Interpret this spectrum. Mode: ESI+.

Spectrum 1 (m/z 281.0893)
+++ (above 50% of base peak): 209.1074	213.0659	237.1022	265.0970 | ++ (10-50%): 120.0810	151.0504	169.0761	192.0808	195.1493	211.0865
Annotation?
Fragments with one fitting formula: 120.0810 C8H10N+. Often a marker: 120.0810 (phenylalanine immonium); isomers are possible. Formula: undetermined. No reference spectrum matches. tR 466 s.

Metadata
Instrument: Q Exactive
Run type: medium control
Medium: YMS
Extract: methanol
Data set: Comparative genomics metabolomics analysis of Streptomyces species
